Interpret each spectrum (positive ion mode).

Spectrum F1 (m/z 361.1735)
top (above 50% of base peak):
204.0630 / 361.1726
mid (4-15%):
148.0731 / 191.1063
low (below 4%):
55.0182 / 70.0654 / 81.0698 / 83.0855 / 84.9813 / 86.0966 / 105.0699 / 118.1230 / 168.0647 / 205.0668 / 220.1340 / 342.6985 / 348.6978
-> By mass alone: 86.0966 C5H12N+. Tentative formulas, best first: C17H26N2NaO5+ (score 0.18, explains 81%). Eluted at 3.4 min.

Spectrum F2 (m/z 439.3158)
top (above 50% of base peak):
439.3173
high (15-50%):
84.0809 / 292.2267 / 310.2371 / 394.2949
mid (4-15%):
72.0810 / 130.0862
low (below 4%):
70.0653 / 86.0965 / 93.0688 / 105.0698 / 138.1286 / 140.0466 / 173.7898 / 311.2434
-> Ion formula probably C24H43N2O5+. This scan alone may not settle the call. Confidence 0.73. Eluted at 3.4 min.
Peak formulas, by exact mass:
439.3173 C24H43N2O5+ precursor
394.2949 C23H40NO4+ (CH3NO lost)
310.2371 C18H32NO3+
292.2267 C18H30NO2+
138.1286 C9H16N+
130.0862 C6H12NO2+
105.0698 C8H9+
86.0965 C5H12N+
84.0809 C5H10N+
72.0810 C4H10N+
70.0653 C4H8N+

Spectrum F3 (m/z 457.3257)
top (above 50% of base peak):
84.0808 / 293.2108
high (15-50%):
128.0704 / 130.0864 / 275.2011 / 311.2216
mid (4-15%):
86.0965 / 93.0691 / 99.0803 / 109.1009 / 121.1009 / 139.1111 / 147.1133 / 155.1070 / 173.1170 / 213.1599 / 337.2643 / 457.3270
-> Ion formula probably C24H45N2O6+. This scan alone may not settle the call. Confidence 0.63. Eluted at 3.4 min.
Peak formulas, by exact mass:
457.3270 C24H45N2O6+ precursor
337.2643 C23H33N2+
311.2216 C18H31O4+
293.2108 C18H29O3+
213.1599 C11H21N2O2+
173.1170 C9H17O3+
155.1070 C9H15O2+
147.1133 C6H15N2O2+
139.1111 C9H15O+
130.0864 C6H12NO2+
128.0704 C6H10NO2+
121.1009 C9H13+
109.1009 C8H13+
99.0803 C6H11O+
93.0691 C7H9+
86.0965 C5H12N+
84.0808 C5H10N+

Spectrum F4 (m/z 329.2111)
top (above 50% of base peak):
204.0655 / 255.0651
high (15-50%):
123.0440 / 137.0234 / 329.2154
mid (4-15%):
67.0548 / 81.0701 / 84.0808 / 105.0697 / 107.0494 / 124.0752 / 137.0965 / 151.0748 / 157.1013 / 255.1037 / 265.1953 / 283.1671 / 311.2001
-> Neutral losses: H2O to 311.2001. By mass alone: 157.1013 C12H13+, 137.0965 C9H13O+, 123.0440 C7H7O2+, 107.0494 C7H7O+, 105.0697 C8H9+, 84.0808 C5H10N+, 81.0701 C6H9+, 67.0548 C5H7+. Eluted at 3.5 min.

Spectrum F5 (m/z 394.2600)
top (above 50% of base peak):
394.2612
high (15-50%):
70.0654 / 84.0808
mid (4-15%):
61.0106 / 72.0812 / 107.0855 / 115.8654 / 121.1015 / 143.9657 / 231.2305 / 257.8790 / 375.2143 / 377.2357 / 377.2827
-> Ion formula probably C22H36NO5+. This scan alone may not settle the call. Confidence 0.82. Eluted at 3.5 min.
Peak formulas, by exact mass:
394.2612 C22H36NO5+ precursor
121.1015 C9H13+
107.0855 C8H11+
84.0808 C5H10N+
72.0812 C4H10N+
70.0654 C4H8N+

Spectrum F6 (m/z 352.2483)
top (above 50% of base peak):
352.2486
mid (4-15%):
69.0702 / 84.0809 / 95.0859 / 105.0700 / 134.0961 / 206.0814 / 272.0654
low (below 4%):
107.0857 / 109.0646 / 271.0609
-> Ion formula probably C20H34NO4+. Confidence 0.75. Eluted at 3.5 min.
Peak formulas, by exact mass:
352.2486 C20H34NO4+ precursor
134.0961 C9H12N+
109.0646 C7H9O+
107.0857 C8H11+
105.0700 C8H9+
95.0859 C7H11+
84.0809 C5H10N+
69.0702 C5H9+

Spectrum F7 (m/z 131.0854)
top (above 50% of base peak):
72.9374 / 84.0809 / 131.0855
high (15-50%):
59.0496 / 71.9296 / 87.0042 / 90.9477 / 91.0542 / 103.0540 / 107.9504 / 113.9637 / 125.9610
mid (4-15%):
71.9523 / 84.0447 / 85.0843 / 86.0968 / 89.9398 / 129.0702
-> Neutral losses: C2H4 to 103.0540. By mass alone: 129.0702 C10H9+, 103.0540 C8H7+, 91.0542 C7H7+. Eluted at 3.5 min.

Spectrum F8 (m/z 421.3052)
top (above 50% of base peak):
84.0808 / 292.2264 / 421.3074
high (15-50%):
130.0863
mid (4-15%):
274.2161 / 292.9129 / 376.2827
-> Ion formula probably C24H41N2O4+. Confidence 0.73. Eluted at 3.5 min.
Peak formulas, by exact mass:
421.3074 C24H41N2O4+ precursor
292.2264 C18H30NO2+
274.2161 C18H28NO+
130.0863 C6H12NO2+
84.0808 C5H10N+

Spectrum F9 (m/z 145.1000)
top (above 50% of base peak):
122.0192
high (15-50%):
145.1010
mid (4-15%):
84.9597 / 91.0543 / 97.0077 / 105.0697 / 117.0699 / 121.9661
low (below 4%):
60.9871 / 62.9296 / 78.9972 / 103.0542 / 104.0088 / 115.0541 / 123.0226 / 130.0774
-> Neutral losses: C2H4 to 117.0699. By mass alone: 117.0699 C9H9+, 105.0697 C8H9+. Eluted at 3.5 min.

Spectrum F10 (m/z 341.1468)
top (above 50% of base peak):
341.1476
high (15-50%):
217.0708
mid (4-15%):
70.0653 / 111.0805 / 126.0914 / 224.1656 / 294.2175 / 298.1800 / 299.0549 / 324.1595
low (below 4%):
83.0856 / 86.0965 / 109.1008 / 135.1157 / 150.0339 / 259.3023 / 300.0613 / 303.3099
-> Likely formula C17H22N2O4 ([M+Na]+, ion C17H22N2NaO4+). Confidence 0.70. Eluted at 3.5 min.
Peak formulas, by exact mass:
341.1476 C17H22N2NaO4+ precursor
217.0708 C10H12NNaO3+•
126.0914 C7H12NO+
111.0805 C7H11O+
109.1008 C8H13+
86.0965 C5H12N+
83.0856 C6H11+
70.0653 C4H8N+
Possible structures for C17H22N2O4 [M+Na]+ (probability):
13% Noopept, CCOC(=O)CNC(=O)C1CCCN1C(=O)Cc1ccccc1
87% not listed

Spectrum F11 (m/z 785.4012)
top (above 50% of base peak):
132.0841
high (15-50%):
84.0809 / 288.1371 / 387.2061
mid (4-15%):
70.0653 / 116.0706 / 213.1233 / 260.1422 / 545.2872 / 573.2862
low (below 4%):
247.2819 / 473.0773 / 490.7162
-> Likely formula C38H56N8O8S ([M+H]+, ion C38H57N8O8S+). Confidence 0.78. Eluted at 3.6 min.
Peak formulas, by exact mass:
288.1371 C12H22N3O3S+
260.1422 C11H22N3O2S+
132.0841 C6H14NS+
116.0706 C5H10NO2+
84.0809 C5H10N+
70.0653 C4H8N+
Possible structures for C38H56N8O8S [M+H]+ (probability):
10% CSCCC(C(=O)NC(CCC(N)=O)C(=O)NC(C(=O)NC(Cc1c[nH]c2ccccc12)C(=O)N1CCCC1C(=O)N1CCCC1C(=O)O)C(C)C)N(C)C (in silico)
90% not listed

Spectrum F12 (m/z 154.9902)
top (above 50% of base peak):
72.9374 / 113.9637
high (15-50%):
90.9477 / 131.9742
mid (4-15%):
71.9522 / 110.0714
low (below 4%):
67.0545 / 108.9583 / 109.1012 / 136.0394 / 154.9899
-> Reads as inorganic or metal-containing ion. Confidence 0.80. Eluted at 3.6 min.

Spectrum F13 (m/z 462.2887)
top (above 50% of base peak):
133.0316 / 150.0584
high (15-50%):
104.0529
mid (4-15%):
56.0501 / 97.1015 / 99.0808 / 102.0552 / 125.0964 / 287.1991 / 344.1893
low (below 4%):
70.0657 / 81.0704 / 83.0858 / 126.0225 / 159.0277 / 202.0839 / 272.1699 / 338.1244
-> Ion formula probably C23H44NO6S+. Confidence 0.72. Eluted at 3.6 min.
Peak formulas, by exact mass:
344.1893 C17H30NO4S+
150.0584 C5H12NO2S+
133.0316 C5H9O2S+
125.0964 C8H13O+
104.0529 C4H10NS+
102.0552 C4H8NO2+
99.0808 C6H11O+
97.1015 C7H13+
56.0501 C3H6N+

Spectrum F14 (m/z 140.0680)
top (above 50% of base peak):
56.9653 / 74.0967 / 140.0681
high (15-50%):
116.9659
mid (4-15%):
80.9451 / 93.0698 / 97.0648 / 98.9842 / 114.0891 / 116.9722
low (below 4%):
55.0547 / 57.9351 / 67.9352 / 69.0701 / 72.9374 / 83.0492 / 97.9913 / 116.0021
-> Ion formula probably C5H11NNaO2+. This spectrum alone may not be enough to confirm it. Some main peaks are unassigned, so the spectrum may be mixed. Eluted at 3.6 min.

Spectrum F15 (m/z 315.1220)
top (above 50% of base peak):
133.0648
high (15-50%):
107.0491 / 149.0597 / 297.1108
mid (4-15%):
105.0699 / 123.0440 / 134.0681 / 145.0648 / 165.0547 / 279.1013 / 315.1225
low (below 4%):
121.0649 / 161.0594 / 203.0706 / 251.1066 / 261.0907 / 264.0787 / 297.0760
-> [M+H]+ of C18H18O5; a weak lead is 6-Hydroxyenterolactone, O=C1OCC(Cc2cccc(O)c2)C1Cc1cc(O)ccc1O or something close to it. Confidence 0.52. Eluted at 3.6 min.
Peak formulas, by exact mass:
315.1225 C18H19O5+ precursor
279.1013 C18H15O3+ (2 H2O lost)
165.0547 C9H9O3+
149.0597 C9H9O2+
145.0648 C10H9O+
133.0648 C9H9O+
123.0440 C7H7O2+
107.0491 C7H7O+
105.0699 C8H9+
Possible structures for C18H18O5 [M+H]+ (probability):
26% 5-Hydroxyenterolactone, O=C1OCC(Cc2cccc(O)c2)C1Cc1cc(O)cc(O)c1
10% 4'-Hydroxyenterolactone, O=C1OCC(Cc2ccc(O)c(O)c2)C1Cc1cccc(O)c1
8% 4-Hydroxyenterolactone, O=C1OCC(Cc2cccc(O)c2)C1Cc1ccc(O)c(O)c1
4% 6'-Hydroxyenterolactone, O=C1OCC(Cc2cc(O)ccc2O)C1Cc1cccc(O)c1
4% 6-Hydroxyenterolactone, O=C1OCC(Cc2cccc(O)c2)C1Cc1cc(O)ccc1O
48% not listed

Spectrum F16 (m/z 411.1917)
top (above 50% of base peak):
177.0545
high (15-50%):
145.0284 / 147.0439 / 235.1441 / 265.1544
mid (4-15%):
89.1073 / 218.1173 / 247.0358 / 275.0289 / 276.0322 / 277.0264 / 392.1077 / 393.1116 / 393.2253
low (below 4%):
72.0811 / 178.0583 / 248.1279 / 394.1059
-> Likely COc1cc(C=CC(=O)NCCCCNC(=O)C=Cc2ccc(O)cc2)ccc1O (C23H26N2O5, [M+H]+). Likely class: Cinnamic acids and derivatives. Confidence 0.72. Eluted at 3.6 min.
Peak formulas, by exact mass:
265.1544 C14H21N2O3+
247.0358 C11H7N2O5+
235.1441 C13H19N2O2+ from *NCCCCNC(=O)C=Cc1ccc(O)cc1
218.1173 C13H16NO2+ from *CCCCNC(=O)C=Cc1ccc(O)cc1
177.0545 C10H9O3+ feruloyl acylium
147.0439 C9H7O2+ coumaroyl acylium
145.0284 C9H5O2+
89.1073 C4H13N2+
Possible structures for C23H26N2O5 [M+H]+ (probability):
72% COc1cc(C=CC(=O)NCCCCNC(=O)C=Cc2ccc(O)cc2)ccc1O
4% Coumaroyl feruloylputrescine, COc1cc(C=CC(=O)N(CCCCN)C(=O)C=Cc2ccc(O)cc2)ccc1O
24% not listed

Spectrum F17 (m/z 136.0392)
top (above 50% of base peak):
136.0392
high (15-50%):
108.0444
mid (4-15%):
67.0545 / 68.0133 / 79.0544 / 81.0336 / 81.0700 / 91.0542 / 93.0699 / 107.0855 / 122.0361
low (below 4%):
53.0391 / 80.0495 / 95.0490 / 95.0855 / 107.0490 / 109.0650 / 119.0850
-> Ion formula C7H6NO2+; adduct and structure open. Eluted at 3.6 min.

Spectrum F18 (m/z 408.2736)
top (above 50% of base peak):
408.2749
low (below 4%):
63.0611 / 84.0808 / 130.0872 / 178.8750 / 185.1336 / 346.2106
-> Ion formula probably C23H38NO5+. Eluted at 3.6 min.

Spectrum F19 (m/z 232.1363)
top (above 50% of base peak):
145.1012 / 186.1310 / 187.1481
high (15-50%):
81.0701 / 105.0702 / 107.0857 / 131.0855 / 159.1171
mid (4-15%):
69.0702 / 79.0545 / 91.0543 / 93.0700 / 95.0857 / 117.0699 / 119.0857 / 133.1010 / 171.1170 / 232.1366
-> Ion formula probably C11H22NO2S+. Confidence 0.66. Eluted at 3.6 min.
Peak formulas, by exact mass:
232.1366 C11H22NO2S+ precursor
186.1310 C10H20NS+ (CH2O2 lost)
145.1012 C11H13+ (H9NO2S lost)
133.1010 C10H13+ (CH9NO2S lost)
131.0855 C10H11+
119.0857 C9H11+
117.0699 C9H9+
107.0857 C8H11+
105.0702 C8H9+
95.0857 C7H11+
93.0700 C7H9+
91.0543 C7H7+
81.0701 C6H9+
79.0545 C6H7+
69.0702 C5H9+
Possible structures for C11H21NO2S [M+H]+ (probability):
15% 2-heptyl-1,3-thiazolidine-4-carboxylic acid, CCCCCCCC1NC(C(=O)O)CS1
85% not listed

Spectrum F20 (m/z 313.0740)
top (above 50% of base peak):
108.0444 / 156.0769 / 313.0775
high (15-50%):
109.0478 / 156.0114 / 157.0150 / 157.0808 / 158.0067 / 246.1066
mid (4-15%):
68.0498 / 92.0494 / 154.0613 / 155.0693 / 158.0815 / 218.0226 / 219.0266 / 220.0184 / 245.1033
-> By mass alone: 156.0769 C6H10N3O2+, 108.0444 C6H6NO+, 92.0494 C6H6N+, 68.0498 C4H6N+. Eluted at 3.7 min.

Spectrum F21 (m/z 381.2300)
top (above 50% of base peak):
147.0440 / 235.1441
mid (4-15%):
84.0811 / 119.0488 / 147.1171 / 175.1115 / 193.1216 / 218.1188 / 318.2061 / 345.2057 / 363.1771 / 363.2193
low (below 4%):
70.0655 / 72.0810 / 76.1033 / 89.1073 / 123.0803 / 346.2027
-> By mass alone: 147.1171 C11H15+, 84.0811 C5H10N+. Tentative formulas, best first: C21H34ClN2O2+ (score 0.33, explains 80%); C20H34N2O3P+ (score 0.25, explains 76%). Eluted at 3.7 min.

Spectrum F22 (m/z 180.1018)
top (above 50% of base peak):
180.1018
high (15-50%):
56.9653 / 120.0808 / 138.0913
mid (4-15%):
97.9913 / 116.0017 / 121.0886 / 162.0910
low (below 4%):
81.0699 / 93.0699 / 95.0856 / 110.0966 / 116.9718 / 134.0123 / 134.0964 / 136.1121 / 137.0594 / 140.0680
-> Ion formula C10H14NO2+; adduct and structure open. Confidence 0.99. Eluted at 3.7 min.
Peak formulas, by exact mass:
180.1018 C10H14NO2+ precursor
162.0910 C10H12NO+ (H2O lost)
138.0913 C8H12NO+ (C2H2O lost)
137.0594 C8H9O2+ (C2H5N lost)
136.1121 C9H14N+ (CO2 lost)
134.0964 C9H12N+ (CH2O2 lost)
121.0886 C8H11N+•
120.0808 C8H10N+ (C2H4O2 lost)
110.0966 C7H12N+ (C3H2O2 lost)
93.0699 C7H9+ (C3H5NO2 lost)

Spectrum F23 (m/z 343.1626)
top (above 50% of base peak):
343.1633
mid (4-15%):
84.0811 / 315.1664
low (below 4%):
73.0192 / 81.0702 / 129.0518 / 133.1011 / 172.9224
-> Ion formula probably C17H24N2NaO4+. This scan alone may not settle the call. Confidence 0.72. Eluted at 3.7 min.
Peak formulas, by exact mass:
343.1633 C17H24N2NaO4+ precursor
133.1011 C10H13+
129.0518 C4H10NaO3+
84.0811 C5H10N+
81.0702 C6H9+

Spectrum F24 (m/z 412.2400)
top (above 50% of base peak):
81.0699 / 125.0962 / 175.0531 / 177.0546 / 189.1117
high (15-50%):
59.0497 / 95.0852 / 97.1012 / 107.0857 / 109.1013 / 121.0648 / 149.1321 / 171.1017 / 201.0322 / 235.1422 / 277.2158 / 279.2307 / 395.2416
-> By mass alone: 171.1017 C9H15O3+, 149.1321 C11H17+, 125.0962 C8H13O+, 121.0648 C8H9O+, 109.1013 C8H13+, 107.0857 C8H11+, 97.1012 C7H13+, 95.0852 C7H11+, 81.0699 C6H9+, 59.0497 C3H7O+. Eluted at 3.7 min.

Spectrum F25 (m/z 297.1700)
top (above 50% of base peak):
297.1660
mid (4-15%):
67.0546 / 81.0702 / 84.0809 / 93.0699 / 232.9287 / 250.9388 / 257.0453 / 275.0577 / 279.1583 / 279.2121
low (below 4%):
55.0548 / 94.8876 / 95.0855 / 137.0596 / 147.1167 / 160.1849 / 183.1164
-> By mass alone: 147.1167 C11H15+, 95.0855 C7H11+, 93.0699 C7H9+, 84.0809 C5H10N+, 81.0702 C6H9+, 67.0546 C5H7+, 55.0548 C4H7+. Eluted at 3.7 min.

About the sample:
Sample origin: Mus musculus
MS platform: Q Exactive
This injection: treatment: BBS (control); method: C18 reverse phase, positive mode, Q Exactive; extract: methanol-water (1:1); time: surgery; material: stool; latitude and longitude as deposited: 42.06 N, 87.67 W; strain: C57BL/6N; sleep: ad libitum
Project: ONR Primary - Stool
Keywords: sleep, GNPS, ONR, Stool, Metabolomics
Accession: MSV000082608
